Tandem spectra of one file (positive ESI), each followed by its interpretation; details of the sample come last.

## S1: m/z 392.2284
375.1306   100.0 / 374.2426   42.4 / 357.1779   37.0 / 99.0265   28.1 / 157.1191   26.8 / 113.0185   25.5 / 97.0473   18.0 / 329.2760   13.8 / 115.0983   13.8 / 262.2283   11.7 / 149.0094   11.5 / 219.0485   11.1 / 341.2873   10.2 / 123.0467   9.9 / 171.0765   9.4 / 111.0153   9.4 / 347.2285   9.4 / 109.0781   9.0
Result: Ion formula probably C18H34NO8+. A better scan would help confirm this. Some main peaks are unassigned, so the spectrum may be mixed. Eluted at 2.2 min.

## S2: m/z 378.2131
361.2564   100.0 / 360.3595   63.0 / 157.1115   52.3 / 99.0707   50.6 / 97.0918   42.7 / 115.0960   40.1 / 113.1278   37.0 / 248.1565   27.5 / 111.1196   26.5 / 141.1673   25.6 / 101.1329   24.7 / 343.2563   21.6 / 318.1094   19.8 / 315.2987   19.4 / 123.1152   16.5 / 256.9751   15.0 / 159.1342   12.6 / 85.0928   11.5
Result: Ion formula probably C17H32NO8+. A better scan would help confirm this. Some main peaks are unassigned, so the spectrum may be mixed. Eluted at 1.5 min.

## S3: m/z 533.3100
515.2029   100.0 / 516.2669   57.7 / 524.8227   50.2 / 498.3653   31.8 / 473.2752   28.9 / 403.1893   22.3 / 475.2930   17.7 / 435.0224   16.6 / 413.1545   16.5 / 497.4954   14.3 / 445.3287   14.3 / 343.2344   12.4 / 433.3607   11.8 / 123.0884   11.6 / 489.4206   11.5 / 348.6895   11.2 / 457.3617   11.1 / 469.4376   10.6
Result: Ion formula probably C28H46NaO8+. A better scan would help confirm this. Some main peaks are unassigned, so the spectrum may be mixed. Eluted at 0.9 min.

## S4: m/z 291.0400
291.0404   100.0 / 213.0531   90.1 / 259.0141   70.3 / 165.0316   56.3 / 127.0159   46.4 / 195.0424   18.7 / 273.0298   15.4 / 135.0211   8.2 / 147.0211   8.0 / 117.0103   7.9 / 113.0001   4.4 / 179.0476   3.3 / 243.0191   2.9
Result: Reads as metal adduct ion. Eluted at 2.4 min.

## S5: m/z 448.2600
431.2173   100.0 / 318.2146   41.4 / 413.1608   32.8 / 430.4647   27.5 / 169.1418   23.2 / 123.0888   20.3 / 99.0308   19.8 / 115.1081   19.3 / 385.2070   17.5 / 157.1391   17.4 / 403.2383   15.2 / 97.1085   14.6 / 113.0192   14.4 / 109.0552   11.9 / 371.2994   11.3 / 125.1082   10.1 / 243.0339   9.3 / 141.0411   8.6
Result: Losses from the precursor: CH3NO to 403.2383. Low-mass fragments fit 125.1082 C7H13N2+. No formula scored well. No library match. Eluted at 0.4 min.

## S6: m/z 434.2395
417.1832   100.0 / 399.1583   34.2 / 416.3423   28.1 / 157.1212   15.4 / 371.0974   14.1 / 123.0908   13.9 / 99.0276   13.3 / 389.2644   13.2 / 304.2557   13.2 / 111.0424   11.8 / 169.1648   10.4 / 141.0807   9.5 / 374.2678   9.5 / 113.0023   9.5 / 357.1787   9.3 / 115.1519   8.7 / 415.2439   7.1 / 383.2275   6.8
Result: Ion formula probably C20H36NO9+. A better scan would help confirm this. Some main peaks are unassigned, so the spectrum may be mixed. Eluted at 1.4 min.

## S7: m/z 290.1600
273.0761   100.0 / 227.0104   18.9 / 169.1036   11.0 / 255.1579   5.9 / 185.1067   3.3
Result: Composition C13H24NO6+; not identified further. A better scan would help confirm this. Some main peaks are unassigned, so the spectrum may be mixed. Eluted at 1.2 min.

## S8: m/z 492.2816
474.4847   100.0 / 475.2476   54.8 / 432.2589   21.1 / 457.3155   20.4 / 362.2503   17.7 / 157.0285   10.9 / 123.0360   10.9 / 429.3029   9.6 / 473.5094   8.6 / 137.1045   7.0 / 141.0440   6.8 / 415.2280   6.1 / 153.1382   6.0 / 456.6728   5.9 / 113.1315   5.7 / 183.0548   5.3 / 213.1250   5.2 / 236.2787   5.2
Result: Ion formula probably C23H42NO10+. A better scan would help confirm this. Some main peaks are unassigned, so the spectrum may be mixed. Eluted at 1.2 min.

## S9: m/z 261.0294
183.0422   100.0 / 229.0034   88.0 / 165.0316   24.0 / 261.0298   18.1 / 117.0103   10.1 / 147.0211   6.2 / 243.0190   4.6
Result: Reads as metal adduct ion. Eluted at 2.4 min.

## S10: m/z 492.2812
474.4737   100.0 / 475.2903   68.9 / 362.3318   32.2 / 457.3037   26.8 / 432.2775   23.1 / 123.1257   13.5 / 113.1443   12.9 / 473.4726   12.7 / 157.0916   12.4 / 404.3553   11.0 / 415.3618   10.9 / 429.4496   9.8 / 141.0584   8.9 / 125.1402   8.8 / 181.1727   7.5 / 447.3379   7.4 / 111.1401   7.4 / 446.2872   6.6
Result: Composition C23H42NO10+; not identified further. A better scan would help confirm this. Some main peaks are unassigned, so the spectrum may be mixed. Eluted at 1.8 min.

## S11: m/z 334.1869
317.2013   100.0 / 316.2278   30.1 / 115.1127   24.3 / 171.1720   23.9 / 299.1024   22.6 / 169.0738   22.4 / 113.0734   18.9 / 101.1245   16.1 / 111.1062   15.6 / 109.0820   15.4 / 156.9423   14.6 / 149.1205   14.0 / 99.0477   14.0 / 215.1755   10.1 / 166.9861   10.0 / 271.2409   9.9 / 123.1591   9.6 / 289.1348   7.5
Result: Ion formula probably C15H28NO7+. A better scan would help confirm this. Some main peaks are unassigned, so the spectrum may be mixed. Eluted at 0.6 min.

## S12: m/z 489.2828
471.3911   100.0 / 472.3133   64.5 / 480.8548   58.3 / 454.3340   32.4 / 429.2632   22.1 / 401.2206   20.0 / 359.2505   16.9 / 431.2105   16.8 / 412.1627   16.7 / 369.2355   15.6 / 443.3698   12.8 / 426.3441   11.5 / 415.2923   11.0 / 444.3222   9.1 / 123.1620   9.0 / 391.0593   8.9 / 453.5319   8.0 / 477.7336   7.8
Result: Ion formula probably C26H42NaO7+. Some main peaks are unassigned, so the spectrum may be mixed. Eluted at 0.8 min.

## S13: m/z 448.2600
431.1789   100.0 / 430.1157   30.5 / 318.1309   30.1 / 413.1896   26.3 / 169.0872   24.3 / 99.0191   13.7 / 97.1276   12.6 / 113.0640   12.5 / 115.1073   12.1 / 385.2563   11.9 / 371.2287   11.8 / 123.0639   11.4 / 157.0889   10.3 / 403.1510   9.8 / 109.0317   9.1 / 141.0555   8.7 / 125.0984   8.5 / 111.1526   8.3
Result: Low-mass fragments fit 141.0555 C7H9O3+, 99.0191 C3H3N2O2+. No formula scored well. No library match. Eluted at 1.6 min.

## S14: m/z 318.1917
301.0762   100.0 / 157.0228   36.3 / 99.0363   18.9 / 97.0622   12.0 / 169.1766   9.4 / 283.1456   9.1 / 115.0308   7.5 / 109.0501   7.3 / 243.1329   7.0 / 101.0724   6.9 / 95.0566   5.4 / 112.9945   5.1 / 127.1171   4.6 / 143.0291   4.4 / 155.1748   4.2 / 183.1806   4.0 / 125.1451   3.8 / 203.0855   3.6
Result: Composition C15H28NO6+; not identified further. A better scan would help confirm this. Some main peaks are unassigned, so the spectrum may be mixed. Eluted at 1.5 min.

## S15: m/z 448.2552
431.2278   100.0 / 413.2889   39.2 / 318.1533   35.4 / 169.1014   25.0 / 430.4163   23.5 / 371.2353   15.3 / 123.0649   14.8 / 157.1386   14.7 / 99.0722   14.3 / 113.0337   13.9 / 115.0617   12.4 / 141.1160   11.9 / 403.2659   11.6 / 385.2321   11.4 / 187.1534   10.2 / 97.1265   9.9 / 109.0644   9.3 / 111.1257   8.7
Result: Losses from the precursor: NH3 to 431.2278. Low-mass fragments fit 169.1014 C13H13+. No formula scored well. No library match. Eluted at 1.3 min.

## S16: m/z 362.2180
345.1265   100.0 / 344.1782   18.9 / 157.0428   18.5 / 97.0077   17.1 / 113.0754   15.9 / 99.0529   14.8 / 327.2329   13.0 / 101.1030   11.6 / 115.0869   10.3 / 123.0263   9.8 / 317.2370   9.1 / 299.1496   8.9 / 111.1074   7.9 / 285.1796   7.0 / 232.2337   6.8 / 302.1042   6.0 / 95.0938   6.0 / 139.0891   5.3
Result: Composition C17H32NO7+; not identified further. A better scan would help confirm this. Some main peaks are unassigned, so the spectrum may be mixed. Eluted at 1.1 min.

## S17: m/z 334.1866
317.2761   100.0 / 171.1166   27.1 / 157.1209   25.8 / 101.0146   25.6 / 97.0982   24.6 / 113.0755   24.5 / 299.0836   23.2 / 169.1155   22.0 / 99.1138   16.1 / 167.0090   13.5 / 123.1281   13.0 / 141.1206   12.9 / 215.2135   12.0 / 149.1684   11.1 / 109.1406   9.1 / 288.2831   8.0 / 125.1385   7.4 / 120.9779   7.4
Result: Composition C15H28NO7+; not identified further. A better scan would help confirm this. Some main peaks are unassigned, so the spectrum may be mixed. Eluted at 2.1 min.

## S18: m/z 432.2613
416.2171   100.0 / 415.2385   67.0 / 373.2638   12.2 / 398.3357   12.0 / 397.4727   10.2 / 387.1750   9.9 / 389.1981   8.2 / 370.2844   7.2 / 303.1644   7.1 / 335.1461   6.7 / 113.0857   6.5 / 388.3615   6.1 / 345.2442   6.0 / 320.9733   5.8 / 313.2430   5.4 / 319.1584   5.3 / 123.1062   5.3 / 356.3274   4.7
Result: Ion formula probably C21H38NO8+. A better scan would help confirm this. Some main peaks are unassigned, so the spectrum may be mixed. Eluted at 1.6 min.

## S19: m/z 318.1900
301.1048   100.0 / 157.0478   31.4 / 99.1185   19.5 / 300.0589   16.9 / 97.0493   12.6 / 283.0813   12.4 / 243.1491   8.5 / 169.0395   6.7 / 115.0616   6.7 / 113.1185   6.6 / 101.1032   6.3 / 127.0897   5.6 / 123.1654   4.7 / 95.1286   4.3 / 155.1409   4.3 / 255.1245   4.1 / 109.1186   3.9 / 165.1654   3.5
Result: Composition C15H28NO6+; not identified further. A better scan would help confirm this. Some main peaks are unassigned, so the spectrum may be mixed. Eluted at 2.4 min.

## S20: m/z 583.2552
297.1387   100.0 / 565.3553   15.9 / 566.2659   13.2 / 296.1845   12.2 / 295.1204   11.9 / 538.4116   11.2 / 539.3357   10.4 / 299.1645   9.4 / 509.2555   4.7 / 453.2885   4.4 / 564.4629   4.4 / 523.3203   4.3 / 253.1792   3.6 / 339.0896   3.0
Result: Ion formula probably C33H35N4O6+. A better scan would help confirm this. Eluted at 2.4 min.
Assigned peaks: 295.1204: C16H15N4O2+; 296.1845: C14H24N4O3+•; 297.1387: C21H17N2+; 299.1645: C19H23O3+; 509.2555: C31H33N4O3+

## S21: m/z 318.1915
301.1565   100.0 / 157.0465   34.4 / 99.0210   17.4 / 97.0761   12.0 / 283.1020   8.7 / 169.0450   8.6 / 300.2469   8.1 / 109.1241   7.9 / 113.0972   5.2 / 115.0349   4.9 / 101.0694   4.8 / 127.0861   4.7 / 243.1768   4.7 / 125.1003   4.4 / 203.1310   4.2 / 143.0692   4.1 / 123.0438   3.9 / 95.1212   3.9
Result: Composition C15H28NO6+; not identified further. A better scan would help confirm this. Some main peaks are unassigned, so the spectrum may be mixed. Eluted at 1.1 min.

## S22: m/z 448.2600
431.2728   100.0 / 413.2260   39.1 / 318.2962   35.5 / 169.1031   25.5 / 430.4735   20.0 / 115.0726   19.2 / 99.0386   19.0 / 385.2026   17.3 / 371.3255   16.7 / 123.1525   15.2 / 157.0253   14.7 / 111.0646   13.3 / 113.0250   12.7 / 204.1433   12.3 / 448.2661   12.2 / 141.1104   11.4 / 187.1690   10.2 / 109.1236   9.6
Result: No formula scored well. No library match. Eluted at 0.9 min.

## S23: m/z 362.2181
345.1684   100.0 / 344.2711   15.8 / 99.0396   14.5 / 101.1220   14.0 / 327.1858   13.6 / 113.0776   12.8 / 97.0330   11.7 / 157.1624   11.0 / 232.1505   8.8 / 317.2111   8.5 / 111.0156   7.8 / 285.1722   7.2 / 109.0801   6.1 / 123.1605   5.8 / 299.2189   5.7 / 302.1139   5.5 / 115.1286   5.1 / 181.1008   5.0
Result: Composition C17H32NO7+; not identified further. A better scan would help confirm this. Some main peaks are unassigned, so the spectrum may be mixed. Eluted at 1.5 min.

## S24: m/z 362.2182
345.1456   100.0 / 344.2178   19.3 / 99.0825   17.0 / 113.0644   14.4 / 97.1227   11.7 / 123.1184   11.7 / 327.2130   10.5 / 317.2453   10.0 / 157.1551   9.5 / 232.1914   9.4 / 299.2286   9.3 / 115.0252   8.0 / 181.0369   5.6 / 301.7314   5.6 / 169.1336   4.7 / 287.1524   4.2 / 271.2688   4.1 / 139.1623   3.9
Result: Composition C17H32NO7+; not identified further. A better scan would help confirm this. Some main peaks are unassigned, so the spectrum may be mixed. Eluted at 1.9 min.

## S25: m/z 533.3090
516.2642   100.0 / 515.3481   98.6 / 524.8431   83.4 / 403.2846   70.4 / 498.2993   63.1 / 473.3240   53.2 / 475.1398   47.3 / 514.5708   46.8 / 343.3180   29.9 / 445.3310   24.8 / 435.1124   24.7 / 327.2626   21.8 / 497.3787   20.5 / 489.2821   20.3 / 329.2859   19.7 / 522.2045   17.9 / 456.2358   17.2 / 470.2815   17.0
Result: Ion formula probably C30H45O8+. A better scan would help confirm this. Some main peaks are unassigned, so the spectrum may be mixed. Eluted at 1.4 min.

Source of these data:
Organism or sample type: Homo sapiens
Mass spectrometer: LTQ Velos ETD
Material: blood plasma
Method: LC-MS/MS lipidomics positive mode
Clinical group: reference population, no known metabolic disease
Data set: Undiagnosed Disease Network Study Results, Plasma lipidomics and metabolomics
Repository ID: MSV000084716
